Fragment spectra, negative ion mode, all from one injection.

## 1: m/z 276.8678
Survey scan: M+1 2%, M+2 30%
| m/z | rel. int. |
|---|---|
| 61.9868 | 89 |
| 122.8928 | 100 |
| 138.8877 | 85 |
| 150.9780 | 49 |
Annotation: Likely inorganic or metal-containing ion. A better scan would help confirm this. (p = 0.78). Observed at 0.8 min. Energy setting: 60.

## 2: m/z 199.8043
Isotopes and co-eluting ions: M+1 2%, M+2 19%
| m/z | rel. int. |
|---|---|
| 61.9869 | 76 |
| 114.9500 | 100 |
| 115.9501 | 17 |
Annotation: Likely inorganic or metal-containing ion. A better scan would help confirm this. (p = 0.78). Observed at 0.8 min. Energy setting: 60.

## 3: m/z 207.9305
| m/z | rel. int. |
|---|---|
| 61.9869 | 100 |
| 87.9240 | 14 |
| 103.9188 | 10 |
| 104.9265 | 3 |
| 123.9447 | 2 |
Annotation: Likely inorganic or metal-containing ion. (p = 0.80) The spectrum may be mixed. Observed at 0.8 min. Energy setting: 60.

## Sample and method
MS platform: Thermo Q Exactive Orbitrap
Run type: pooled QC
Sample metadata: chromatography: Reversed phase; ACQUITY UPLC HSS T3 (100 x 2.1mm, 1.8um); material: Feces; duration: 2 weeks
Data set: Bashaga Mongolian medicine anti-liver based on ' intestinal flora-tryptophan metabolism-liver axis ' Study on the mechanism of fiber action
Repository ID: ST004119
